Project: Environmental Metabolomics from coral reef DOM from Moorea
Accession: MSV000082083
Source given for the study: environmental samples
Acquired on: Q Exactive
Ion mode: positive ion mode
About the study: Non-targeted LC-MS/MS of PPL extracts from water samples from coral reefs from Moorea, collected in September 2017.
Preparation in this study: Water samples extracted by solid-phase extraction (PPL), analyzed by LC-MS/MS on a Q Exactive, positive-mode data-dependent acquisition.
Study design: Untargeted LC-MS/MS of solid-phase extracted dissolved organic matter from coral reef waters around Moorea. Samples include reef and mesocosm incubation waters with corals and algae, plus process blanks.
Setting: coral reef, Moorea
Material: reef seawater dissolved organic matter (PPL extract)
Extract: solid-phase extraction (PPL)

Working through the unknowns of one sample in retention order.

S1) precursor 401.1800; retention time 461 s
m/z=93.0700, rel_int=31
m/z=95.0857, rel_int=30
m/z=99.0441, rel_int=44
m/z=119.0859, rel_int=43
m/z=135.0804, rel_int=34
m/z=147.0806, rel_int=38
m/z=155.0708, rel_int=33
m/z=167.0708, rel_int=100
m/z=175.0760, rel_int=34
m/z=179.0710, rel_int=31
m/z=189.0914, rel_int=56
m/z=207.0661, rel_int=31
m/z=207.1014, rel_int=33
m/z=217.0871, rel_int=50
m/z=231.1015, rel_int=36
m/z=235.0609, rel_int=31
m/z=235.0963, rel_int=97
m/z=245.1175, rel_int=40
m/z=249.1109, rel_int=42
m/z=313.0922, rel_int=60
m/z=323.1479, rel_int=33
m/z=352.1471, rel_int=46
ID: C19H29O9+; most likely C19H28O9 as [M+H]+. No structure assigned. This scan alone may not settle the call. Estimated probability 0.80.
Peak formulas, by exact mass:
  313.0922 C14H17O8+
  235.0963 C13H15O4+
  217.0871 C13H13O3+
  207.1014 C12H15O3+
  207.0661 C11H11O4+
  189.0914 C12H13O2+
  179.0710 C10H11O3+
  175.0760 C11H11O2+
  167.0708 C9H11O3+
  155.0708 C8H11O3+
  147.0806 C10H11O+
  135.0804 C9H11O+
  119.0859 C9H11+
  99.0441 C5H7O2+
  95.0857 C7H11+
  93.0700 C7H9+

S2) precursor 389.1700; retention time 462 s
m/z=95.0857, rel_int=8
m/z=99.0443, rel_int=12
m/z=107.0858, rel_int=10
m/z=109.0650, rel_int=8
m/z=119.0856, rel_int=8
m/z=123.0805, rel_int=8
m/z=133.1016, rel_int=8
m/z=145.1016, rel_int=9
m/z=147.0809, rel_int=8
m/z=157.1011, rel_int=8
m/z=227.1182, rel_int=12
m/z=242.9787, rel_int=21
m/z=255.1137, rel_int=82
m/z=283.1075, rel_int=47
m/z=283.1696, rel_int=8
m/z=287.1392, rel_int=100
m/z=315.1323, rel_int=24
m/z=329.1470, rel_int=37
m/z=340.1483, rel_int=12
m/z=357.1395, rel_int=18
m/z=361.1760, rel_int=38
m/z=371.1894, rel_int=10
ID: C20H25N2O6+; most likely C20H24N2O6 as [M+H]+. No structure assigned. Estimated probability 0.87.
Peak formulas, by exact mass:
  361.1760 C19H25N2O5+
  287.1392 C16H19N2O3+
  283.1696 C19H23O2+
  283.1075 C16H15N2O3+
  255.1137 C15H15N2O2+
  227.1182 C14H15N2O+
  157.1011 C12H13+
  147.0809 C10H11O+
  145.1016 C11H13+
  133.1016 C10H13+
  123.0805 C8H11O+
  119.0856 C9H11+
  109.0650 C7H9O+
  107.0858 C8H11+
  99.0443 C5H7O2+
  95.0857 C7H11+

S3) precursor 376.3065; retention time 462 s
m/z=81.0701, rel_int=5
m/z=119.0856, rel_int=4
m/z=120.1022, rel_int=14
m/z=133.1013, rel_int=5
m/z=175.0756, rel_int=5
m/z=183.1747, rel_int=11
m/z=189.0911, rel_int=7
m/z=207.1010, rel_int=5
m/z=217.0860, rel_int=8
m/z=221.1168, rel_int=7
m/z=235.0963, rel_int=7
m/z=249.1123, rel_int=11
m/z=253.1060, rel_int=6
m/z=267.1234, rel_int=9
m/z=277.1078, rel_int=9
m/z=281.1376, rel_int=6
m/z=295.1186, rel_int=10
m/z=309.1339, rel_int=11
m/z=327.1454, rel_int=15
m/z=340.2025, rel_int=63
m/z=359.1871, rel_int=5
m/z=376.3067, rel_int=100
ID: The ion is C20H42NO5+. This scan alone may not settle the call.

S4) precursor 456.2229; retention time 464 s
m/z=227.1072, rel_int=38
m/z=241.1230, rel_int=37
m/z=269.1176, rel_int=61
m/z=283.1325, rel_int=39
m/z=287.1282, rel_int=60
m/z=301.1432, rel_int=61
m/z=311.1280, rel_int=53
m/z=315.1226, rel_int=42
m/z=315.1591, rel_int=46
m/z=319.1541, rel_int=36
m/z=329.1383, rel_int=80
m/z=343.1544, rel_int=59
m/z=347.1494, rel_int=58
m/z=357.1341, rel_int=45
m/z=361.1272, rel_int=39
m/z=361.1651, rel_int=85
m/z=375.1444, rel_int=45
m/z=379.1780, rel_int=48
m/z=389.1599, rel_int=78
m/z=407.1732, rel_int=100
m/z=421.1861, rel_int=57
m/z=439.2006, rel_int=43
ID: C22H34NO9+; most likely C22H30O9 as [M+NH4]+. No structure assigned. Estimated probability 0.96.
Peak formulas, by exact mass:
  421.1861 C22H29O8+
  389.1599 C21H25O7+
  375.1444 C20H23O7+
  361.1651 C20H25O6+
  357.1341 C20H21O6+
  347.1494 C19H23O6+
  343.1544 C20H23O5+
  329.1383 C19H21O5+
  319.1541 C18H23O5+
  315.1591 C19H23O4+
  311.1280 C19H19O4+
  241.1230 C16H17O2+
  227.1072 C15H15O2+

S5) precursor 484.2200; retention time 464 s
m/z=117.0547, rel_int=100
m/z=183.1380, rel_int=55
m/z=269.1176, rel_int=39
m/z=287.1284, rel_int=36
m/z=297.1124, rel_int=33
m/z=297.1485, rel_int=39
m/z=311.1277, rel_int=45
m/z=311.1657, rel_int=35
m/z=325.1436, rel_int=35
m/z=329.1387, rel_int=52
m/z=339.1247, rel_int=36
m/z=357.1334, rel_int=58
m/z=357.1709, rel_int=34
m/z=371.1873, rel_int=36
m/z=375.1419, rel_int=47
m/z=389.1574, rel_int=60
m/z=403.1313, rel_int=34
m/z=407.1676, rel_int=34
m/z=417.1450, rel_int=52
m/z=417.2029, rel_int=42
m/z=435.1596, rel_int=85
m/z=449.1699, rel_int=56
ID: Best ion formula, uncertain: C23H34NO10+. This scan alone may not settle the call.

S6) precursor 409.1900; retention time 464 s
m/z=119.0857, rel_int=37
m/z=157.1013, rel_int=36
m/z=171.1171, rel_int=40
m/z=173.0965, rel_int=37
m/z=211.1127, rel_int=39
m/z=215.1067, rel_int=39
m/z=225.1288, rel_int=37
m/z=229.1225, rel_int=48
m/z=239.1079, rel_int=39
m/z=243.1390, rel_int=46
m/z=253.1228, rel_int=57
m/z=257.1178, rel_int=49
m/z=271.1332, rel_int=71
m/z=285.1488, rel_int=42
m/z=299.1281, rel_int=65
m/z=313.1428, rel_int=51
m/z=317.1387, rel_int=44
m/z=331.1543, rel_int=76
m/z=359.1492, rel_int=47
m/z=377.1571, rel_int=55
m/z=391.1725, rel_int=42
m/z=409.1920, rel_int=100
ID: Probably not a sample metabolite as such: calcium adduct ion, CaC17H36NO5Cl+. Estimated probability 0.66.

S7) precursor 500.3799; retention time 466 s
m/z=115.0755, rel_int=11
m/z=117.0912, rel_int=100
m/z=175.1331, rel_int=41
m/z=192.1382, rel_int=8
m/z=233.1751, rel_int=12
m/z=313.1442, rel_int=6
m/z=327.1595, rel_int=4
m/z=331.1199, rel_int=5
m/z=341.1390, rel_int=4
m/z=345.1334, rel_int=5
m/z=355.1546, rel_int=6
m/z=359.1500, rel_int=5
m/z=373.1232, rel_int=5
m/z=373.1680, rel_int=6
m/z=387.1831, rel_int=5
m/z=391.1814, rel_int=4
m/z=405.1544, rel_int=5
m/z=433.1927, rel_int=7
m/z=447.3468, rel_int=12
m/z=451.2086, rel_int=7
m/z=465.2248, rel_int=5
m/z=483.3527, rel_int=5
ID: [M+NH4]+ of C24H50O9; best candidate, uncertain: PPG (8), CC(O)COC(C)COC(C)COC(C)COC(C)COC(C)COC(C)COC(C)CO. This scan alone may not settle the call. Estimated probability 0.59.
Peak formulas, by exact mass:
  483.3527 C24H51O9+
  233.1751 C12H25O4+
  192.1382 C12H18NO+
  175.1331 C9H19O3+
  117.0912 C6H13O2+
  115.0755 C6H11O2+
Structure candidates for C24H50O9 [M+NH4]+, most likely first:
  PPG (8), CC(O)COC(C)COC(C)COC(C)COC(C)COC(C)COC(C)COC(C)CO 0.59
  none of these 0.41

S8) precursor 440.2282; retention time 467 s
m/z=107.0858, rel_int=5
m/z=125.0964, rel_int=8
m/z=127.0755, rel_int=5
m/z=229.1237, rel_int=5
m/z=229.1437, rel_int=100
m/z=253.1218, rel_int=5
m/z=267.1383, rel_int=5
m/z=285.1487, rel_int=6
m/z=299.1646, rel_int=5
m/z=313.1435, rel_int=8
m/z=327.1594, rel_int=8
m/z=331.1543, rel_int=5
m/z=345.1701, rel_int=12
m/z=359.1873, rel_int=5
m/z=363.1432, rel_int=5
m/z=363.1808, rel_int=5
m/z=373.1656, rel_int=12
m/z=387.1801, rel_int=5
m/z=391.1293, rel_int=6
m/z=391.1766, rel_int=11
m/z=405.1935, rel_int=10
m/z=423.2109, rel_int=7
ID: C22H34NO8+; most likely C22H30O8 as [M+NH4]+. No structure assigned. Estimated probability 0.74.
Peak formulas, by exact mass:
  391.1766 C21H27O7+
  387.1801 C22H27O6+
  373.1656 C21H25O6+
  363.1808 C20H27O6+
  345.1701 C20H25O5+
  331.1543 C19H23O5+
  327.1594 C20H23O4+
  313.1435 C19H21O4+
  299.1646 C19H23O3+
  229.1437 C12H21O4+
  229.1237 C15H17O2+
  127.0755 C7H11O2+
  125.0964 C8H13O+
  107.0858 C8H11+

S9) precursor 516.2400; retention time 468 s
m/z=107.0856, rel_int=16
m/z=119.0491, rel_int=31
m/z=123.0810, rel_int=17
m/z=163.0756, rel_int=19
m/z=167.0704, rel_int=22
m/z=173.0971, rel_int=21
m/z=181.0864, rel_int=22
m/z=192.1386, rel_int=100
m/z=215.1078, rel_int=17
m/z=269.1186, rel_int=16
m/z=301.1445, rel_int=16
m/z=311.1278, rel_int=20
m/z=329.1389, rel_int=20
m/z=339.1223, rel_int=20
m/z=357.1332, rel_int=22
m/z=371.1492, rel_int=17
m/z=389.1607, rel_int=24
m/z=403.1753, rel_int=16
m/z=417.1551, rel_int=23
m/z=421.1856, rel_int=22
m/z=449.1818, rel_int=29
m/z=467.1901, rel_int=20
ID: Small ions: 123.0810 C8H11O+, 107.0856 C8H11+.

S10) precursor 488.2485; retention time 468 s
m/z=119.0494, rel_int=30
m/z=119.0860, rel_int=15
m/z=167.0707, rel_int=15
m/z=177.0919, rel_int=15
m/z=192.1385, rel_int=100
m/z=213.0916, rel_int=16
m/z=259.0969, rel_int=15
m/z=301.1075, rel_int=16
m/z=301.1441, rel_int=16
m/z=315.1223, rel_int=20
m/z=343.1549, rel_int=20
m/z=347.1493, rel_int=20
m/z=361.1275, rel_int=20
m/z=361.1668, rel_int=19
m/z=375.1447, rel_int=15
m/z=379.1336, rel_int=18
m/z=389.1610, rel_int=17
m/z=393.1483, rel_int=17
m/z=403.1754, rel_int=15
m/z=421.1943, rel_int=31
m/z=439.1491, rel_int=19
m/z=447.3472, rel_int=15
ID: Best ion formula, uncertain: C23H38NO10+. This ion alone may not settle the call. Estimated probability 0.61.
Peak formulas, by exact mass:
  421.1943 C18H31NO10+•
  403.1754 C22H27O7+
  389.1610 C21H25O7+
  375.1447 C20H23O7+
  343.1549 C20H23O5+
  259.0969 C15H15O4+
  213.0916 C14H13O2+
  192.1385 C12H18NO+
  177.0919 C11H13O2+
  167.0707 C9H11O3+
  119.0860 C9H11+
  119.0494 C8H7O+

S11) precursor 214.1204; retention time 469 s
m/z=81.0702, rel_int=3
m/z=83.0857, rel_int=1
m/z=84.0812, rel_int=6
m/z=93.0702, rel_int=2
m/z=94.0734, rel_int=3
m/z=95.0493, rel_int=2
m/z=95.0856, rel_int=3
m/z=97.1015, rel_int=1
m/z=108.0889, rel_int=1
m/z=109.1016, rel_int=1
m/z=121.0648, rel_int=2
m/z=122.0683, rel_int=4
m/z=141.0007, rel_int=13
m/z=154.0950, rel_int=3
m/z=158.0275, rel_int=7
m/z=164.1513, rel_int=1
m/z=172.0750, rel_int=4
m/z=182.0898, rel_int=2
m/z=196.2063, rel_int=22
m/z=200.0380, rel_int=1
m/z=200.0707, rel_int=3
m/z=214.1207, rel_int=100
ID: The ion is C12H17NNaO+. This ion alone may not settle the call.

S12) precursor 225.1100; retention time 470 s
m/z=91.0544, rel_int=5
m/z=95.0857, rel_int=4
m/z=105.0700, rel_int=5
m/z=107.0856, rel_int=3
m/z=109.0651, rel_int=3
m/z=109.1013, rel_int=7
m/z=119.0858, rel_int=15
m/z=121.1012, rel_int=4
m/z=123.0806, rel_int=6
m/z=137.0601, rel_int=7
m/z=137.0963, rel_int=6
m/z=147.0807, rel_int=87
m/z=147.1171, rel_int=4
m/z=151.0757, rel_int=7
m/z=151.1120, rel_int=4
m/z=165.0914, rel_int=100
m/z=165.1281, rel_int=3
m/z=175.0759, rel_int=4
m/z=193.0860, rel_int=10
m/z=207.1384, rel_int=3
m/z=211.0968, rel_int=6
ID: Best ion formula, uncertain: C10H18NaO4+. The call may need more than this one scan. Estimated probability 0.74.
Peak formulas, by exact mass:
  165.0914 C10H13O2+
  151.0757 C9H11O2+
  147.0807 C10H11O+
  137.0963 C9H13O+
  137.0601 C8H9O2+
  123.0806 C8H11O+
  119.0858 C9H11+
  109.1013 C8H13+
  105.0700 C8H9+
  95.0857 C7H11+
  91.0544 C7H7+

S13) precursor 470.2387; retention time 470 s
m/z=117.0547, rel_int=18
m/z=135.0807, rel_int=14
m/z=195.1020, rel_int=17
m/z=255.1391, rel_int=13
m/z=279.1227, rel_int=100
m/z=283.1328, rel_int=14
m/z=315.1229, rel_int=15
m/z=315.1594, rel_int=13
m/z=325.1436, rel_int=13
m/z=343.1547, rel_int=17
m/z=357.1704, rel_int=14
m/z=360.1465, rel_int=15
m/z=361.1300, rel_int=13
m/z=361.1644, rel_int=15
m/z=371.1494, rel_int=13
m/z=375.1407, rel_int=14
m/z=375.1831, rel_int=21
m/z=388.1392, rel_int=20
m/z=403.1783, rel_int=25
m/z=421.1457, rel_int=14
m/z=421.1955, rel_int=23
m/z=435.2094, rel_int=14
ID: C23H36NO9+; most likely C23H32O9 as [M+NH4]+. No structure assigned.

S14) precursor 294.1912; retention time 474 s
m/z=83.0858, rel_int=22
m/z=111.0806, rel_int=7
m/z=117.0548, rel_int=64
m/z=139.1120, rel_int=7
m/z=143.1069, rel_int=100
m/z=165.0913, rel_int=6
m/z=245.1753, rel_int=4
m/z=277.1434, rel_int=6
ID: C13H28NO6+; most likely C13H24O6 as [M+NH4]+. No structure assigned. Estimated probability 0.82.
Peak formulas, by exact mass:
  165.0913 C10H13O2+
  143.1069 C8H15O2+
  139.1120 C9H15O+
  117.0548 C5H9O3+
  111.0806 C7H11O+
  83.0858 C6H11+

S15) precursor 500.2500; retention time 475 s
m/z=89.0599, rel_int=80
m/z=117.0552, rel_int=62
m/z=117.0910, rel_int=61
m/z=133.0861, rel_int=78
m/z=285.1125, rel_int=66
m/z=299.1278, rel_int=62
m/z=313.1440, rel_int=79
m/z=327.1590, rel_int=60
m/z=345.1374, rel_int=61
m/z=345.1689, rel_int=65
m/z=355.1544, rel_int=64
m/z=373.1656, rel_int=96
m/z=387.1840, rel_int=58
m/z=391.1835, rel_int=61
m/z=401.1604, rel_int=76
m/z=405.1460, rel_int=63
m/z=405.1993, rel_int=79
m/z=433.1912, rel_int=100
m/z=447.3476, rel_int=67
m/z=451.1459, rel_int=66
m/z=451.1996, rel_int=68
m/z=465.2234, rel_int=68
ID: The ion is C24H38NO10+. Estimated probability 1.00.
Peak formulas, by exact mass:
  405.1993 C18H31NO9+•
  401.1604 C22H25O7+
  391.1835 C17H29NO9+•
  373.1656 C21H25O6+
  355.1544 C21H23O5+
  133.0861 C6H13O3+
  117.0910 C6H13O2+
  117.0552 C5H9O3+
  89.0599 C4H9O2+

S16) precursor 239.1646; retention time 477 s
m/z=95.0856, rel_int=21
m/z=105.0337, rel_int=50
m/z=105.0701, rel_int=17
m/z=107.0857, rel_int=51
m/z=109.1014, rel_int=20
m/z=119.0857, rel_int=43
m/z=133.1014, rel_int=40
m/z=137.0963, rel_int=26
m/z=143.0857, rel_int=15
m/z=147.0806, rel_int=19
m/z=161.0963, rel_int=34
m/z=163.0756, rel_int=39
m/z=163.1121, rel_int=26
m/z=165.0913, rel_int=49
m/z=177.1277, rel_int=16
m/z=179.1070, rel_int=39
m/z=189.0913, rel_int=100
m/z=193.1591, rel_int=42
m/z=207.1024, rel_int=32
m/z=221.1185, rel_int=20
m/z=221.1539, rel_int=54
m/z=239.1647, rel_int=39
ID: The ion is C14H23O3+. Estimated probability 1.00.
Peak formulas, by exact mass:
  239.1647 C14H23O3+ precursor
  221.1539 C14H21O2+
  193.1591 C13H21O+
  179.1070 C11H15O2+
  177.1277 C12H17O+
  165.0913 C10H13O2+
  163.1121 C11H15O+
  161.0963 C11H13O+
  143.0857 C11H11+
  137.0963 C9H13O+
  133.1014 C10H13+
  119.0857 C9H11+
  109.1014 C8H13+
  107.0857 C8H11+
  105.0701 C8H9+
  105.0337 C7H5O+
  95.0856 C7H11+

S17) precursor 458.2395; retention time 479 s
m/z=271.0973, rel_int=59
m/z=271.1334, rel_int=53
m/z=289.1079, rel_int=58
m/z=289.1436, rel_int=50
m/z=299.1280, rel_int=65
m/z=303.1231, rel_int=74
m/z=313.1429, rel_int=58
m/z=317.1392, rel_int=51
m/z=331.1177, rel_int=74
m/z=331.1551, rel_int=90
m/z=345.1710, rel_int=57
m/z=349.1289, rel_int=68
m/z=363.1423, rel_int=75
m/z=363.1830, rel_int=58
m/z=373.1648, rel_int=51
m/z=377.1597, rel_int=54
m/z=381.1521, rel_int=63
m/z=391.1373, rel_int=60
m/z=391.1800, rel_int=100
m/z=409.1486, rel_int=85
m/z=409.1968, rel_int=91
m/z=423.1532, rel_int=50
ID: Probably not a sample metabolite as such: calcium adduct ion, CaC17H39N4O6Na+. Estimated probability 0.77.

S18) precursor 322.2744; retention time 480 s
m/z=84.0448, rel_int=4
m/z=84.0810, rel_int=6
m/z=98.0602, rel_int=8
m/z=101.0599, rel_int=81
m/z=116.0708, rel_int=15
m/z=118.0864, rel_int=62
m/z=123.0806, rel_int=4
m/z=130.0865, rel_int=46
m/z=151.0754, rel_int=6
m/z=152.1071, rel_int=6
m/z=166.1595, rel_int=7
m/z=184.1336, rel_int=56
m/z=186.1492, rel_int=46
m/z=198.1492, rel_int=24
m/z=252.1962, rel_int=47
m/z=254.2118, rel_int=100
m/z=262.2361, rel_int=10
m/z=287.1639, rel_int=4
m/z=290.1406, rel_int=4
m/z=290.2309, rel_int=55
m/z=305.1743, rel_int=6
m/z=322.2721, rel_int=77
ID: Formula candidates: C20H36NO2+, score 0.80. Under C20H36NO2+: fragment formulas: 254.2118 C15H28NO2+, 252.1962 C15H26NO2+, 198.1492 C11H20NO2+, 186.1492 C10H20NO2+, 184.1336 C10H18NO2+, 166.1595 C11H20N+, 152.1071 C9H14NO+, 151.0754 C9H11O2+, 130.0865 C6H12NO2+, 123.0806 C8H11O+, 118.0864 C5H12NO2+, 116.0708 C5H10NO2+, 101.0599 C5H9O2+, 98.0602 C5H8NO+, 84.0810 C5H10N+. Mass differences fit C5H8 to 254.2118.

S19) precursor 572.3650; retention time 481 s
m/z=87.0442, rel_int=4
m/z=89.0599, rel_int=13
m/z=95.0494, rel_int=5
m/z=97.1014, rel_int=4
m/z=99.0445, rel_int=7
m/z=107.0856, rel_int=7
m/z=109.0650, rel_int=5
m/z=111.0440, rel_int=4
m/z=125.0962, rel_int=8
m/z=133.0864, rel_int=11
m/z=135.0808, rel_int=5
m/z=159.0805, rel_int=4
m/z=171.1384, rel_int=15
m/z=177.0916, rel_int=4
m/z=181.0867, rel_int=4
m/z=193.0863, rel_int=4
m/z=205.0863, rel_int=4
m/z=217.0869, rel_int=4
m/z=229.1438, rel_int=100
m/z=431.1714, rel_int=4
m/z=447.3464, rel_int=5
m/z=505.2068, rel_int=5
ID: C26H54NO12+; most likely C26H50O12 as [M+NH4]+. No structure assigned. This scan alone may not settle the call. Estimated probability 0.89.
Peak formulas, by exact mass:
  229.1438 C12H21O4+
  217.0869 C13H13O3+
  205.0863 C12H13O3+
  193.0863 C11H13O3+
  181.0867 C10H13O3+
  177.0916 C11H13O2+
  171.1384 C10H19O2+
  159.0805 C11H11O+
  135.0808 C9H11O+
  133.0864 C6H13O3+
  125.0962 C8H13O+
  111.0440 C6H7O2+
  109.0650 C7H9O+
  107.0856 C8H11+
  99.0445 C5H7O2+
  97.1014 C7H13+
  95.0494 C6H7O+
  89.0599 C4H9O2+
  87.0442 C4H7O2+
Structure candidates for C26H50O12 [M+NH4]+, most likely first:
  O=C(CCCCCCCCC(=O)OCCOCCOCCOCCO)OCCOCCOCCOCCO 0.08
  O=C(O)CCCCCCCCC(=O)OCCOCCOCCOCCOCCOCCOCCOCCO (in silico) 0.06
  COC(=O)CCCCCCCC(=O)OCCOCCOCCOCCOCCOCCOCCOCCO (in silico) 0.05
  none of these 0.81

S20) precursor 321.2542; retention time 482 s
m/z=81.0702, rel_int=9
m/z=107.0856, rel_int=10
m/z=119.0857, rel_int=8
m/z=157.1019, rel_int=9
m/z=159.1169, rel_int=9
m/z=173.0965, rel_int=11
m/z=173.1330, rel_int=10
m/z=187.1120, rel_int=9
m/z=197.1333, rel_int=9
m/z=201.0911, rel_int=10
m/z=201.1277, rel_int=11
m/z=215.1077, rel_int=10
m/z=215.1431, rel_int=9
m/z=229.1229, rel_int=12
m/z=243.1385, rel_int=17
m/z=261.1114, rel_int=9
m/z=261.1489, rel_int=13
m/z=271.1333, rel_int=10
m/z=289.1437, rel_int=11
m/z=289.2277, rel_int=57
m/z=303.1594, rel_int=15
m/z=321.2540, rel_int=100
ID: Best ion formula, uncertain: C19H33N2O2+. Estimated probability 0.80.
Peak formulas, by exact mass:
  321.2540 C19H33N2O2+ precursor
  289.2277 C18H29N2O+
  173.1330 C13H17+
  173.0965 C12H13O+
  159.1169 C12H15+
  157.1019 C12H13+
  119.0857 C9H11+
  107.0856 C8H11+
  81.0702 C6H9+

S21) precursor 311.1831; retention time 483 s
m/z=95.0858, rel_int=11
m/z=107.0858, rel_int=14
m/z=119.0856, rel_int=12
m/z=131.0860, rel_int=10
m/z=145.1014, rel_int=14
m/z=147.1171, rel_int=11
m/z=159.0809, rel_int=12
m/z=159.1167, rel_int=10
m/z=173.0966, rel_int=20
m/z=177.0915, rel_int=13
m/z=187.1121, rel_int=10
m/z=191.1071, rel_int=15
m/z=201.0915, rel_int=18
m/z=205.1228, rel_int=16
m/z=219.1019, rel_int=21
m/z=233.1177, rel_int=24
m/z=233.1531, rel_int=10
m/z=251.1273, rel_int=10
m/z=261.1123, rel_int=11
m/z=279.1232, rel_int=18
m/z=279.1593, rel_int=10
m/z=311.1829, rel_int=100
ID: The ion is C15H28NaO5+. This ion alone may not settle the call. Estimated probability 0.93.
Peak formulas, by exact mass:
  311.1829 C15H28NaO5+ precursor
  233.1531 C15H21O2+
  205.1228 C13H17O2+
  191.1071 C12H15O2+
  187.1121 C13H15O+
  173.0966 C12H13O+
  159.1167 C12H15+
  159.0809 C11H11O+
  147.1171 C11H15+
  145.1014 C11H13+
  131.0860 C10H11+
  119.0856 C9H11+
  107.0858 C8H11+
  95.0858 C7H11+

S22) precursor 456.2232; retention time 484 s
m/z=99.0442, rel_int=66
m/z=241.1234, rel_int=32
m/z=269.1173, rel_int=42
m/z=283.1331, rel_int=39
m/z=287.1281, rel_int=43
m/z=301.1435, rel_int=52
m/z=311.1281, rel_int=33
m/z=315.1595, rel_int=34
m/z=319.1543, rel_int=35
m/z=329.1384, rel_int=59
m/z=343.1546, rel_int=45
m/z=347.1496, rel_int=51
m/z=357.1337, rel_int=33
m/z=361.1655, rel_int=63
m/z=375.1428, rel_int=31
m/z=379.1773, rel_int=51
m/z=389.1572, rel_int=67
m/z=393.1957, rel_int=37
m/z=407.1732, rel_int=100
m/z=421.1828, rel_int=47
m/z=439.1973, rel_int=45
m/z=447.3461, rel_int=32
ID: C22H34NO9+; most likely C22H30O9 as [M+NH4]+. No structure assigned. Estimated probability 0.94.
Peak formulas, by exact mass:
  439.1973 C22H31O9+
  361.1655 C20H25O6+
  357.1337 C20H21O6+
  347.1496 C19H23O6+
  343.1546 C20H23O5+
  329.1384 C19H21O5+
  319.1543 C18H23O5+
  315.1595 C19H23O4+
  311.1281 C19H19O4+
  241.1234 C16H17O2+
  99.0442 C5H7O2+
